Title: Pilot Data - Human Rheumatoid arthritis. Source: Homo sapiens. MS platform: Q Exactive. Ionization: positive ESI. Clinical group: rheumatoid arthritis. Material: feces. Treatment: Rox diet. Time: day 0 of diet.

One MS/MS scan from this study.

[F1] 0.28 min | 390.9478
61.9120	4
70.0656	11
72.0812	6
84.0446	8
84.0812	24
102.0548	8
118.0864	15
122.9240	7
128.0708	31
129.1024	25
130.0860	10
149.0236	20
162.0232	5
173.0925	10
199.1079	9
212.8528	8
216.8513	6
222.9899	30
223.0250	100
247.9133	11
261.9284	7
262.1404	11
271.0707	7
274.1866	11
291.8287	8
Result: Fragments with one fitting formula: 173.0925 C7H13N2O3+, 130.0860 C6H12NO2+, 129.1024 C6H13N2O+, 128.0708 C6H10NO2+, 118.0864 C5H12NO2+, 102.0548 C4H8NO2+, 84.0812 C5H10N+, 84.0446 C4H6NO+, 72.0812 C4H10N+, 70.0656 C4H8N+. Possible markers: 84.0812 (lysine or pipecolate immonium). Formula: undetermined. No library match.
